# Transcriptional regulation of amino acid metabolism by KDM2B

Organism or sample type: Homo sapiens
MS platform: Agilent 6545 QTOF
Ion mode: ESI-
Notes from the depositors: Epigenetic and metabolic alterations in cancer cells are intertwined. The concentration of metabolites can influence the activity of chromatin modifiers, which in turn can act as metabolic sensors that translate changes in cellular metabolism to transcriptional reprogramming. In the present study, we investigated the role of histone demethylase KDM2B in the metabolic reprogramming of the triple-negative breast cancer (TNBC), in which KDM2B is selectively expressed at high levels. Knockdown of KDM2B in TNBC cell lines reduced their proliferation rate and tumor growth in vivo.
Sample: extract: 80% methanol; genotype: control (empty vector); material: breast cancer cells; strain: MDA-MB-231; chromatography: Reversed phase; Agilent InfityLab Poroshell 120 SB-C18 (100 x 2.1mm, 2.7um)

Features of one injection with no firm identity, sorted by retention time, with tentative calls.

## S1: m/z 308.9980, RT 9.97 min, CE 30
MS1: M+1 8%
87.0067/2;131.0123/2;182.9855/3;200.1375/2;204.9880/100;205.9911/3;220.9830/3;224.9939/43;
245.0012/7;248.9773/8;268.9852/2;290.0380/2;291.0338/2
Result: C7H5F7NaO4-; most likely C6H5F7O2 as [M-H+HCOONa]-. No structure assigned. Another ion of the same compound would help confirm this. (p = 0.81).
Peak assignments: m/z 224.9939 C6H3F5NaO2- (CH2F2O2 lost) | m/z 248.9773 C7F7O2- (H5NaO2 lost)

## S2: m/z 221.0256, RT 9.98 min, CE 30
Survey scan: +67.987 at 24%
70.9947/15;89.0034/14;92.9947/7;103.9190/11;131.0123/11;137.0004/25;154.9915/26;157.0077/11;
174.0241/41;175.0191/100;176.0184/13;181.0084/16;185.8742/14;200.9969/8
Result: Mass differences fit CH2O2 to 175.0191, CH2O2 + H2O to 157.0077.

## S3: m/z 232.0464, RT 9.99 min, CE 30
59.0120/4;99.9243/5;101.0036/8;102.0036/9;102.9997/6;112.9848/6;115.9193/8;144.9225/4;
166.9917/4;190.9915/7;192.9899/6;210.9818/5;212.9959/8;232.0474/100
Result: No confident match or formula.

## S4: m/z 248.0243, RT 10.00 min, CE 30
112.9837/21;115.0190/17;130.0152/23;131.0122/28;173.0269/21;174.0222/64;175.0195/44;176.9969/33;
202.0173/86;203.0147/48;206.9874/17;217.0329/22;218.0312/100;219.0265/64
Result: Mass differences fit CH2O2 to 202.0173, C2H2O3 to 174.0222.

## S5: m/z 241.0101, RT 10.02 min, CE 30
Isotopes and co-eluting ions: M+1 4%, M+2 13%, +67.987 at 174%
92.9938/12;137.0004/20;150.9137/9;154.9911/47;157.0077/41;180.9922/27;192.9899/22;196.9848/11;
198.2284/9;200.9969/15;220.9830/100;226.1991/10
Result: Tentative composition C6H4F7O2-.

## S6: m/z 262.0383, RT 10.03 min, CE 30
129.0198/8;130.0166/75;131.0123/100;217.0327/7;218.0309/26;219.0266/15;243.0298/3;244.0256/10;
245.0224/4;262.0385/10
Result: Reads as metal adduct ion. (p = 0.60)

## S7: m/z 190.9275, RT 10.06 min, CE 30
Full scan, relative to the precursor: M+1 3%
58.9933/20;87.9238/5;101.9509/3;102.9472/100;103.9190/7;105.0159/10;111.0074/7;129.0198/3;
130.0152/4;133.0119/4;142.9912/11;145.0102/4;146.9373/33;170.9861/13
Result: Reads as inorganic or metal-containing ion. (p = 0.80)

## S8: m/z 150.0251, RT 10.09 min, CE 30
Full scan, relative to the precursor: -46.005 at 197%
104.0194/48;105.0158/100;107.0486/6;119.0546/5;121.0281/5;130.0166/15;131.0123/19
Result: Mass differences fit HF to 130.0166, CH2O2 to 104.0194.

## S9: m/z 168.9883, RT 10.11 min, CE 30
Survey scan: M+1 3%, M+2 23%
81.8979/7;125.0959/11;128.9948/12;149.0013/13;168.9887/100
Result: Reads as inorganic or metal-containing ion. A better scan would help confirm this. (p = 0.78)

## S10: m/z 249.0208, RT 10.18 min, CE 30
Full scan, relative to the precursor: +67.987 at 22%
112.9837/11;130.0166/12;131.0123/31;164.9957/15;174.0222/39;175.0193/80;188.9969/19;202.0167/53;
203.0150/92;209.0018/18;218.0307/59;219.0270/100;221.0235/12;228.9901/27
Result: Mass differences fit CO to 221.0235, C2H4O2 to 188.9969, C2H2O3 to 175.0193.

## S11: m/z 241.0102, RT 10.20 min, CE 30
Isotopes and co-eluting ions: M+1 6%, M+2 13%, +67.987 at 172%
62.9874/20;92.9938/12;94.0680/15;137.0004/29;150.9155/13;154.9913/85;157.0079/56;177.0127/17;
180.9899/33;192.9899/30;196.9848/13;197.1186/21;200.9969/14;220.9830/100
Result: Tentative composition C6H4F7O2-.

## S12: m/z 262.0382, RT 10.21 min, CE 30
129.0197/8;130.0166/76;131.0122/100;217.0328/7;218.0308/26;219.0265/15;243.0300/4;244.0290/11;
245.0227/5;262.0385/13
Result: Reads as metal adduct ion. (p = 0.60)

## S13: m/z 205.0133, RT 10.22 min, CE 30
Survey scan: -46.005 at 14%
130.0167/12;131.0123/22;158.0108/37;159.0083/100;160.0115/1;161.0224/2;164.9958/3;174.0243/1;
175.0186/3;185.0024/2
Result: Tentative composition C10H5O5-. Another ion of the same compound would help confirm this. (p = 0.52)

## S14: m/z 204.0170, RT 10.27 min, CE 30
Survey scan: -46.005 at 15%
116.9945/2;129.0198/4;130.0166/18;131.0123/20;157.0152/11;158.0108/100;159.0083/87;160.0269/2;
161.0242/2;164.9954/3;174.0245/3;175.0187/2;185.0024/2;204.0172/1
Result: Mass differences fit CH2O2 to 158.0108, C2H2O3 to 130.0166.

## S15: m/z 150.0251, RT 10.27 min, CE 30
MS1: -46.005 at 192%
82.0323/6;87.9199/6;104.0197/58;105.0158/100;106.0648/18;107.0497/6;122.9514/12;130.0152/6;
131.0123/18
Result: Mass differences fit CH2O2 to 104.0197.

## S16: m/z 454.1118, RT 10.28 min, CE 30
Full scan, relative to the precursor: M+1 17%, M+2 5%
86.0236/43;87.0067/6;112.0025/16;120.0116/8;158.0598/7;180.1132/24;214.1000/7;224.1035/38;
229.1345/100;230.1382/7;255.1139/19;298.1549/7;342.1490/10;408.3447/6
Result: Tentative composition C19H24N3O6S2-. (p = 0.59).
Peak assignments: m/z 86.0236 C3H4NO2- | m/z 112.0025 C4H2NO3- | m/z 120.0116 C3H6NO2S- | m/z 158.0598 C10H8NO- | m/z 180.1132 C9H14N3O- | m/z 214.1000 C9H16N3OS- | m/z 224.1035 C12H16O4-•

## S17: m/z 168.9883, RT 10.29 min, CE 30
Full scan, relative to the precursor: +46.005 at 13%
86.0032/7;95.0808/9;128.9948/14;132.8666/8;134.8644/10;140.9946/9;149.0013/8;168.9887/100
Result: Reads as inorganic or metal-containing ion. A better scan would help confirm this. (p = 0.78)

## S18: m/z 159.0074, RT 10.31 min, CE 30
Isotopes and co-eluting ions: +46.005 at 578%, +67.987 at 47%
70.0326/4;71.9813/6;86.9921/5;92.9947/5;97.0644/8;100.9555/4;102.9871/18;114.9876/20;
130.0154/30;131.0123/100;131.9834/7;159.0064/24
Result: C9H3O3-; most likely C9H4O3 as [M-H]-. No structure assigned. (p = 0.84)

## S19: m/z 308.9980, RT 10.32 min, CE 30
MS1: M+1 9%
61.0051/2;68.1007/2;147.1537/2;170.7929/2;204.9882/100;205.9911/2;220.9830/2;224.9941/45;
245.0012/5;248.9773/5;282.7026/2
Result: C7H5F7NaO4-; most likely C6H5F7O2 as [M-H+HCOONa]-. No structure assigned. Another ion of the same compound would help confirm this. (p = 0.80).
Peak assignments: m/z 224.9941 C6H3F5NaO2- (CH2F2O2 lost) | m/z 248.9773 C7F7O2- (H5NaO2 lost)

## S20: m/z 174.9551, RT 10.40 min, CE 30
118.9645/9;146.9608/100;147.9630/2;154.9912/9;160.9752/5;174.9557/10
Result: Likely calcium adduct ion: CaC3H3O6-. A better scan would help confirm this. (p = 0.80)

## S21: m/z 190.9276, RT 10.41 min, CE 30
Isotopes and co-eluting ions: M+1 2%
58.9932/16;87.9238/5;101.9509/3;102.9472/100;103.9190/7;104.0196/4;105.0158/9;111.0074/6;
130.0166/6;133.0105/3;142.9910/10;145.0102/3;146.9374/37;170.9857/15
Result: Reads as inorganic or metal-containing ion. (p = 0.80)

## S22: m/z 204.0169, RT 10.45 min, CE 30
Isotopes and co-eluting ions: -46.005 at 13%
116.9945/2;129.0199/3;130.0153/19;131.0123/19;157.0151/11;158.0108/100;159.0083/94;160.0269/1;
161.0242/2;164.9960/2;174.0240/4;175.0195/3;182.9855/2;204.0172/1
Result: Mass differences fit CH2O2 to 158.0108, C2H2O3 to 130.0153.

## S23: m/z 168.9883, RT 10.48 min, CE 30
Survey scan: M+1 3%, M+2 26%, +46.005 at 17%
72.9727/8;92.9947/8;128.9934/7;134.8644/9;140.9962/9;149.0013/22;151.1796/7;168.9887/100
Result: Reads as inorganic or metal-containing ion. A better scan would help confirm this. (p = 0.78)

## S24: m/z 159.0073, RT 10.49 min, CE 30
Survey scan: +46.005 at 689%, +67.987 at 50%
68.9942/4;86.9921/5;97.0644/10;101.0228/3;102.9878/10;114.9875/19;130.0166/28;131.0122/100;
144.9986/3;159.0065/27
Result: C9H3O3-; most likely C9H4O3 as [M-H]-. No structure assigned. (p = 0.83)

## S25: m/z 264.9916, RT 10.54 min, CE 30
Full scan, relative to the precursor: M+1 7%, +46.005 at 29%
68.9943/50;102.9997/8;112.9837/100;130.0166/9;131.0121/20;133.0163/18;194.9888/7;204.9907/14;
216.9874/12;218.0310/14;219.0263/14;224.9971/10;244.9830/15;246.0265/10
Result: Mass differences fit HF to 244.9830, CH4S to 216.9874.

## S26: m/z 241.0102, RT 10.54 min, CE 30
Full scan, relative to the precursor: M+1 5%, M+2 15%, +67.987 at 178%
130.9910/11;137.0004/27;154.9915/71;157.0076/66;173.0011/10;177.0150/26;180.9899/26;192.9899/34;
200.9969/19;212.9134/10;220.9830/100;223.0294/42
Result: Tentative composition C6H4F7O2-.

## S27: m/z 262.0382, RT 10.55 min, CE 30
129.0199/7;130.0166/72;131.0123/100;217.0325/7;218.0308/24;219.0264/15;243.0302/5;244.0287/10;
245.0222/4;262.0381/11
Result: Reads as metal adduct ion. (p = 0.60)

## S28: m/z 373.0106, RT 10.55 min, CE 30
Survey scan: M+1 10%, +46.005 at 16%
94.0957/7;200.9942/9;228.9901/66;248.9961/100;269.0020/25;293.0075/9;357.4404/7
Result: Reads as metal adduct ion. (p = 0.55)

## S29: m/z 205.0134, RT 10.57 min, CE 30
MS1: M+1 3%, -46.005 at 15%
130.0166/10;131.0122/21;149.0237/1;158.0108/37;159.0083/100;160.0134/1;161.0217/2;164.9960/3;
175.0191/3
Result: Tentative composition C10H5O5-. Another ion of the same compound would help confirm this. (p = 0.58)
